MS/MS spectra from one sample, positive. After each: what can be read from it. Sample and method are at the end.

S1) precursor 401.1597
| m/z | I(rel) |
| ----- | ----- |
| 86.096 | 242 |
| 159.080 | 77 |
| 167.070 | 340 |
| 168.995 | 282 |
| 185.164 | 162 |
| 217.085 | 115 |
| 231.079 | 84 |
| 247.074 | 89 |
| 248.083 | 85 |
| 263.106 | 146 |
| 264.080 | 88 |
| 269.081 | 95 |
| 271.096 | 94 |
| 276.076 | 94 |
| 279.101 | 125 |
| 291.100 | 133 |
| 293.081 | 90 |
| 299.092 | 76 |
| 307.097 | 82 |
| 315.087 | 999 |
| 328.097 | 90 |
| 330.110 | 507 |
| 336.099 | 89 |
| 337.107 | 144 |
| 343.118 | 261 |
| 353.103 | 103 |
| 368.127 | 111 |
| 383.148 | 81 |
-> Small ions: 167.070 C9H11O3+, 86.096 C5H12N+. Commonly read as 86.096 (leucine or isoleucine immonium), though other structures fit. tR 8.4 min.

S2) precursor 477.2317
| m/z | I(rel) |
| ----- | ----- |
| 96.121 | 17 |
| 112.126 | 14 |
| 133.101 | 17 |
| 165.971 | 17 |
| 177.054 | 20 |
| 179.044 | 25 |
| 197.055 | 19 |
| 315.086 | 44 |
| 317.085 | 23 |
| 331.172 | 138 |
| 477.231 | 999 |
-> Best ion formula, uncertain: C20H38NaO11+. A better scan would help confirm this. Estimated probability 0.75. tR 8.4 min.
Peak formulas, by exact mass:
- 477.231: C20H38NaO11+ (precursor)
- 331.172: C14H28NaO7+ (loss of C6H10O4)
- 177.054: C10H9O3+
- 133.101: C10H13+

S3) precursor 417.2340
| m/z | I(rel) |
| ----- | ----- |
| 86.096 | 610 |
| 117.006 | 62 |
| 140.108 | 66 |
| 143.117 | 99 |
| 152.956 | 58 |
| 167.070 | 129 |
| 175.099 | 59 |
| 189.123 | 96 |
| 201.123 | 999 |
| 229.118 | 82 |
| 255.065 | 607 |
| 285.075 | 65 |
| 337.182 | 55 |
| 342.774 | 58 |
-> Best ion formula, uncertain: C18H33N4O7+. The call may need more than this one scan. Estimated probability 0.61. tR 8.5 min.
Peak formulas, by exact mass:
- 229.118: C10H17N2O4+ (loss of C8H16N2O3)
- 201.123: C9H17N2O3+
- 189.123: C8H17N2O3+
- 167.070: C9H11O3+
- 143.117: C7H15N2O+
- 86.096: C5H12N+

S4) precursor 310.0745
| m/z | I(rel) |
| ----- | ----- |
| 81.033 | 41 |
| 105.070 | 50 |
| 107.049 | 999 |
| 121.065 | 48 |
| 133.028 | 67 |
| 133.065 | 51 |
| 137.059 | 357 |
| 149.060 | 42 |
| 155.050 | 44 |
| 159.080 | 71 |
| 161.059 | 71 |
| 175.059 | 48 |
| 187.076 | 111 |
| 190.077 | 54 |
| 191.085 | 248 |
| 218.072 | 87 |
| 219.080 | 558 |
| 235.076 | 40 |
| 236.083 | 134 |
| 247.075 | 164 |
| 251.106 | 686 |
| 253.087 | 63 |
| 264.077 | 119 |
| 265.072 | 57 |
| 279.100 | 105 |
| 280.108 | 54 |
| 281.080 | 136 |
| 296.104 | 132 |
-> Reads as calcium adduct ion (CaC16H16NO3+). Estimated probability 0.59. tR 8.5 min.

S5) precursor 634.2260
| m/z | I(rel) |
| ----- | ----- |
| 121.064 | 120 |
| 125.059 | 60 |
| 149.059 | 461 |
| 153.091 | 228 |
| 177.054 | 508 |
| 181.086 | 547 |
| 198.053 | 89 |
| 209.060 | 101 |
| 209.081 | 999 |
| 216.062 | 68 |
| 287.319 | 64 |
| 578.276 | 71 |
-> Small ions: 153.091 C9H13O2+, 125.059 C7H9O2+, 121.064 C8H9O+. tR 8.5 min.

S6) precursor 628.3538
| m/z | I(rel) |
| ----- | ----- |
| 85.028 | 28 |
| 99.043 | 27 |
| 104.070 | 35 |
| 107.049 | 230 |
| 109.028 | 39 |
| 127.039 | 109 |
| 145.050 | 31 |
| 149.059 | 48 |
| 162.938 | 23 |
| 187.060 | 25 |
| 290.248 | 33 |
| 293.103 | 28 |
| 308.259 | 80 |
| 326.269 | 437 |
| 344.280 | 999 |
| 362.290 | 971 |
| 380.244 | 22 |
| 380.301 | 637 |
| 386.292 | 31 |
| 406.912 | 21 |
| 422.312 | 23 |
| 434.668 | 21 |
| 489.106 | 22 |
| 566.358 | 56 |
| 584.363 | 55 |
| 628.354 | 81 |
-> Best ion formula, uncertain: C28H54NO14+. tR 8.5 min.

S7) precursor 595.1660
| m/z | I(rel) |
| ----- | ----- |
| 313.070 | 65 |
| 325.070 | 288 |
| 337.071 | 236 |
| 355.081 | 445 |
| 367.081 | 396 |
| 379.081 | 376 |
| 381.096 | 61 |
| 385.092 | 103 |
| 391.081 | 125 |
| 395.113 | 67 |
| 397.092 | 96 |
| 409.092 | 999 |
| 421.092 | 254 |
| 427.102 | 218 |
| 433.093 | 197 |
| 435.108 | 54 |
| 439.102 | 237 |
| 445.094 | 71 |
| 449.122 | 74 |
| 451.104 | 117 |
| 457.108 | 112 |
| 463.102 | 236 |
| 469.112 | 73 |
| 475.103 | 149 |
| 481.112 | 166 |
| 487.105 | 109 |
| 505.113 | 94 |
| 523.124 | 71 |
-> Composition C27H31O15+; not identified further. tR 8.5 min.

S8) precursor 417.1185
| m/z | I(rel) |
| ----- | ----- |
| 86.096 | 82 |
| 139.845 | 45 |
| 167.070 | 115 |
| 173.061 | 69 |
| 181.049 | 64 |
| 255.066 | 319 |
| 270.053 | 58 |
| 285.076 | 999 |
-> Tentatively Daidzin, O=c1c(-c2ccc(O)cc2)coc2cc(OC3OC(CO)C(O)C(O)C3O)ccc12 or a related isomer (C21H20O9, [M+H]+). Estimated probability 0.66. tR 8.6 min.
Peak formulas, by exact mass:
- 285.076: C16H13O5+ (loss of C5H8O4)
- 181.049: C9H9O4+
- 167.070: C9H11O3+
Possible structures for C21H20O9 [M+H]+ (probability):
- 0.34 Daidzin, O=c1c(-c2ccc(O)cc2)coc2cc(OC3OC(CO)C(O)C(O)C3O)ccc12
- 0.05 O=c1cc(-c2ccccc2)oc2cc(OC3OC(CO)C(O)C(O)C3O)cc(O)c12
- 0.61 none of these

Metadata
Source: Sorghum bicolor
Instrument: Orbitrap Fusion
Sample: strain: accession PI29; method: HSS T3 reversed-phase LC, positive ESI, Orbitrap Fusion; material: root
Project: Sorghum Root Metabolomics
Keywords: Sorghum, root, plant
Repository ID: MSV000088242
